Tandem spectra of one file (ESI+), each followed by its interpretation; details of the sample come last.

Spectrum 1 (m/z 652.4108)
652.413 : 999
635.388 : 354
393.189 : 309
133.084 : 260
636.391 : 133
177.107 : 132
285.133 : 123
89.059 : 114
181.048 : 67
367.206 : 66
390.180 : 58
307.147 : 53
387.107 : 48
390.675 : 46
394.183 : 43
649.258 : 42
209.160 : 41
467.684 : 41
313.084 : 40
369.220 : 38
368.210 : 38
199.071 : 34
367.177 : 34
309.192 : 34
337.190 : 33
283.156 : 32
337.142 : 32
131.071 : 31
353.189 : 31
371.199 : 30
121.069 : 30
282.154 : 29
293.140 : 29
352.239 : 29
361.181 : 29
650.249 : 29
Ion formula probably C28H62NO15+. A better scan would help confirm this. It comes off at 2.8 min.

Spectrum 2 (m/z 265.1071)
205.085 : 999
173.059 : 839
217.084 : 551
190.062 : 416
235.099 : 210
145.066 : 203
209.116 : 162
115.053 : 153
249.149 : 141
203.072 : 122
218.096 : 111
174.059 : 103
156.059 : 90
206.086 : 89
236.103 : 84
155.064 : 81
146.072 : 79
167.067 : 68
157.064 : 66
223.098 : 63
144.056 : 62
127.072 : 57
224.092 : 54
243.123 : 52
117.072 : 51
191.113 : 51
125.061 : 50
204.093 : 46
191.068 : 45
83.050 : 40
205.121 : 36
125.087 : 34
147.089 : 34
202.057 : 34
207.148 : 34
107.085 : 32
Mass differences fit C2H4O2 to 205.085. Ion formula C14H17O5+; adduct and structure open. A better scan would help confirm this. It comes off at 2.9 min.

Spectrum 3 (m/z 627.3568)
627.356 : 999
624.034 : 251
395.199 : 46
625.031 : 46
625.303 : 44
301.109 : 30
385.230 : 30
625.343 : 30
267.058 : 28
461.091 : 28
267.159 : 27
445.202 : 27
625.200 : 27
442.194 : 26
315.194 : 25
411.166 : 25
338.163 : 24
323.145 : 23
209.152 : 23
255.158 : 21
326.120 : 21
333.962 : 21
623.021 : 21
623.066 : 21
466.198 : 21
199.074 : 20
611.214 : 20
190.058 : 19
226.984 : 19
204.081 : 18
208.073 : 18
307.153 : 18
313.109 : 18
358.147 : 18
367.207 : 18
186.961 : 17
Ion formula probably C27H56NaO14+. Another ion of the same compound would help confirm this. It comes off at 2.9 min.

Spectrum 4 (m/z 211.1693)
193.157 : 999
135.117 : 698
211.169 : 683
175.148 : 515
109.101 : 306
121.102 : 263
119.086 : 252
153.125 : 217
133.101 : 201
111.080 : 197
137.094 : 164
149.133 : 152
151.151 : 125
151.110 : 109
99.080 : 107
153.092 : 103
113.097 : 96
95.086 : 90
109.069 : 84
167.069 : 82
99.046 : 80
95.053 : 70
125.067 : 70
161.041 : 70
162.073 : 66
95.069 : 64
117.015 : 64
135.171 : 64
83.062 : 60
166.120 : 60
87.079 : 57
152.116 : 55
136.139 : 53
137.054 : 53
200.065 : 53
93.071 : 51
Mass differences fit 2 H2O to 175.148. Likely formula C13H22O2 ([M+H]+, ion C13H23O2+). A better scan would help confirm this. It comes off at 2.9 min.

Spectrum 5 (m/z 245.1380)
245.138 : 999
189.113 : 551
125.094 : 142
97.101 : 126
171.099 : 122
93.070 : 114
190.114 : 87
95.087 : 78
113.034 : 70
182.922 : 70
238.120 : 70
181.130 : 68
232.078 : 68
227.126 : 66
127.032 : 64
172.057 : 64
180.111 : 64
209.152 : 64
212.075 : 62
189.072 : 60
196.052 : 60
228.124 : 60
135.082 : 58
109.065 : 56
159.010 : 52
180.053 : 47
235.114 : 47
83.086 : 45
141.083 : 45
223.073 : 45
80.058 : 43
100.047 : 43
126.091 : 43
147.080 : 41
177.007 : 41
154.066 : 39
Mass differences fit H2O to 227.126. Ion formula C12H21O5+; adduct and structure open. A better scan would help confirm this. It comes off at 2.8 min.

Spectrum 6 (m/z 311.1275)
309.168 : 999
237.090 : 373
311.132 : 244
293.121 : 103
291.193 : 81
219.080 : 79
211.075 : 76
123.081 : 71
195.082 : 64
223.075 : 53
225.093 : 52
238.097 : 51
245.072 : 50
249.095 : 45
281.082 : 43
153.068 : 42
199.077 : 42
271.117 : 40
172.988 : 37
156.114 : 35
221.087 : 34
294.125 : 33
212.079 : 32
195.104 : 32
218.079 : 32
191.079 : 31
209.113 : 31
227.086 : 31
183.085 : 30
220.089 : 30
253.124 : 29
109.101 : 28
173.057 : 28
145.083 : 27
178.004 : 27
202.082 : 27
Likely formula C19H18O4 ([M+H]+, ion C19H19O4+). Some main peaks are unassigned, so the spectrum may be mixed. It comes off at 2.9 min.

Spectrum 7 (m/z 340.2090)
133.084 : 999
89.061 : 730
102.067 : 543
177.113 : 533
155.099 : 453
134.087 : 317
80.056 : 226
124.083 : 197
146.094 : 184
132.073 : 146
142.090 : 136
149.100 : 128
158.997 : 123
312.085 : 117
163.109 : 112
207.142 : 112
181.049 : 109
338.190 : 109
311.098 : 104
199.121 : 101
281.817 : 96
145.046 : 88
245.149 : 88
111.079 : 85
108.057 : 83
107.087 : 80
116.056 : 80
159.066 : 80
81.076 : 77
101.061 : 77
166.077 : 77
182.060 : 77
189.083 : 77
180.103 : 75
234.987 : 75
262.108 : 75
Small ions: 159.066 C8H7N4+. No formula scored well. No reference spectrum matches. It comes off at 2.9 min.

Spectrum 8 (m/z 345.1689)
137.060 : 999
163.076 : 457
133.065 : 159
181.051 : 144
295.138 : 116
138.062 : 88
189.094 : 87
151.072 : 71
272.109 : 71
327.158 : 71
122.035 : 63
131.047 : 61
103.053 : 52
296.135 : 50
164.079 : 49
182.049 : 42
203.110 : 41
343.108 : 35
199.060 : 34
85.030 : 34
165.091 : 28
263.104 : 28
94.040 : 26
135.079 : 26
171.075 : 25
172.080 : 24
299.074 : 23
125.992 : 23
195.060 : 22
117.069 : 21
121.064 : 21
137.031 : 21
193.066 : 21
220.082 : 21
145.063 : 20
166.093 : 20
Ion formula C20H25O5+; adduct and structure open. A better scan would help confirm this. It comes off at 2.8 min.
Ranked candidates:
- Secoisolariciresinol, COc1cc(CC(CO)C(CO)Cc2ccc(O)c(OC)c2)ccc1O as [M+H-H2O]+: 9%
- 3,4-Divanillyltetrahydrofuran, COc1cc(CC2COCC2Cc2ccc(O)c(OC)c2)ccc1O as [M+H]+: 6%
- not listed: 85%

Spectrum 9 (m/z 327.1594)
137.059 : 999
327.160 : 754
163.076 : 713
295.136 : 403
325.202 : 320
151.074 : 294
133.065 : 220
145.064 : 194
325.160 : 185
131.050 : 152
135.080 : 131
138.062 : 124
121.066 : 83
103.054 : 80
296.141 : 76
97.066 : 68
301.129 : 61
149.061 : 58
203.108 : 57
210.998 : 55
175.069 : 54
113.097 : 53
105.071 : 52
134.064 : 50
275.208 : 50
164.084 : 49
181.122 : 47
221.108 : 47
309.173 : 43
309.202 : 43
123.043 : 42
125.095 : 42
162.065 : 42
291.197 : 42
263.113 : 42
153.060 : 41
Ion formula C20H23O4+; adduct and structure open. A better scan would help confirm this. It comes off at 2.8 min.
Ranked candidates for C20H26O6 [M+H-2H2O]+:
- Secoisolariciresinol, COc1cc(CC(CO)C(CO)Cc2ccc(O)c(OC)c2)ccc1O: 24%
- not listed: 76%

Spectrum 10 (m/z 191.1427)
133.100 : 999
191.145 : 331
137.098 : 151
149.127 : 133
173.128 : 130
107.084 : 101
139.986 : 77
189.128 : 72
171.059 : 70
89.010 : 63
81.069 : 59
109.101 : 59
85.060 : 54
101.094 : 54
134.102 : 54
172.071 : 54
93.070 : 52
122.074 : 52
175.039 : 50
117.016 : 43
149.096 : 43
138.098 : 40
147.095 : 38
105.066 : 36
Likely formula C13H18O ([M+H]+, ion C13H19O+). It comes off at 2.8 min.
Ranked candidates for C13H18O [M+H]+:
- 3-(4-Isopropylphenyl)isobutyraldehyde, CC(C=O)Cc1ccc(C(C)C)cc1: 13%
- 4-(3,4,5-trimethylphenyl)butan-2-one, CC(=O)CCc1cc(C)c(C)c(C)c1: 7%
- 4-(2,4,4-trimethylcyclohexa-1,5-dien-1-yl)but-3-en-2-one, CC(=O)C=CC1=C(C)CC(C)(C)C=C1: 6%
- 4-(2,6,6-Trimethylcyclohexa-1,3-dienyl)but-3-en-2-one, CC(=O)C=CC1=C(C)C=CCC1(C)C: 5%
- not listed: 69%

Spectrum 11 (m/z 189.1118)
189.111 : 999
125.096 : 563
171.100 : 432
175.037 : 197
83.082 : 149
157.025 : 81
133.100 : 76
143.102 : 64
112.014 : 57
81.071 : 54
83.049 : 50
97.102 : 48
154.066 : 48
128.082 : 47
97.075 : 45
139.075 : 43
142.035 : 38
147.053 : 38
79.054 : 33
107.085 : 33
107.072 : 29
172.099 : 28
Mass differences fit CH2O2 + H2O to 125.096. Ion formula C9H17O4+; adduct and structure open. A better scan would help confirm this. It comes off at 2.9 min.

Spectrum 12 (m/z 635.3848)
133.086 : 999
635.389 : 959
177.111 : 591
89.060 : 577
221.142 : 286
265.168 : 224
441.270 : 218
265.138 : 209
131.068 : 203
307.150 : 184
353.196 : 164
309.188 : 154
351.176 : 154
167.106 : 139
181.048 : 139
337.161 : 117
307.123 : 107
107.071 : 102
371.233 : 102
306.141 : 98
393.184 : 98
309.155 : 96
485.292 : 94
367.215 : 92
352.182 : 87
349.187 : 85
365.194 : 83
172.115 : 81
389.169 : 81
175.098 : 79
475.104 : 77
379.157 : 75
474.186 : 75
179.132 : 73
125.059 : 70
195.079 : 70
Small ions: 133.086 C6H13O3+, 89.060 C4H9O2+. No formula scored well. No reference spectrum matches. It comes off at 2.9 min.

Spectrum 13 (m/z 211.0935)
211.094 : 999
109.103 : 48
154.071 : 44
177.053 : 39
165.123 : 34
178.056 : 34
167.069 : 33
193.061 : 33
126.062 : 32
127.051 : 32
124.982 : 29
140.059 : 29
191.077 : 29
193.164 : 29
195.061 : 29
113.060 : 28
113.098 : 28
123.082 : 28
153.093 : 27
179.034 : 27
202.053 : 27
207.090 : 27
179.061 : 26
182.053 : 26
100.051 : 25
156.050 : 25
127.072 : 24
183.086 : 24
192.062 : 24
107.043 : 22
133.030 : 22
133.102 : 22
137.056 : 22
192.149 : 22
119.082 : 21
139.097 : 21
Ion formula probably C9H16NaO4+. A better scan would help confirm this. It comes off at 2.9 min.

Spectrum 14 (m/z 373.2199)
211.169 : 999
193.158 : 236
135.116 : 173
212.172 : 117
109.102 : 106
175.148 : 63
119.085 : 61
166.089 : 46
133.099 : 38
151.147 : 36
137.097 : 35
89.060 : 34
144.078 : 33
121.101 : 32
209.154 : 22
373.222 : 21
[M+H]+ of C19H32O7; a weak lead is CC1=C(CCC(C)OC2OC(CO)C(O)C(O)C2O)C(C)(C)CC(=O)C1 or something close to it. It comes off at 3.0 min.
Ranked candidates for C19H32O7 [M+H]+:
- CC1=C(CCC(C)OC2OC(CO)C(O)C(O)C2O)C(C)(C)CC(=O)C1: 56%
- not listed: 44%

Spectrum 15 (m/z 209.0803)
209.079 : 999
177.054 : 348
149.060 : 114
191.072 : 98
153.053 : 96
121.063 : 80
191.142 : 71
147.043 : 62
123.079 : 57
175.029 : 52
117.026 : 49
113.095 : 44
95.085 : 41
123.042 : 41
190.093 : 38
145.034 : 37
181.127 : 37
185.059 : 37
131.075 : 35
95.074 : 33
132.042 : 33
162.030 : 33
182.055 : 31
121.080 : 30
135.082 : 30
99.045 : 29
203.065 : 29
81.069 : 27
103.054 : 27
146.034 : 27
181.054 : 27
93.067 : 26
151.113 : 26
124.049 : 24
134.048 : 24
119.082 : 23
Mass differences fit CH4O to 177.054, C2H4O2 to 149.060, C3H2O3 to 123.079. Small ions: 103.054 C8H7+, 95.085 C7H11+, 81.069 C6H9+. No formula scored well. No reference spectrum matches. It comes off at 2.9 min.
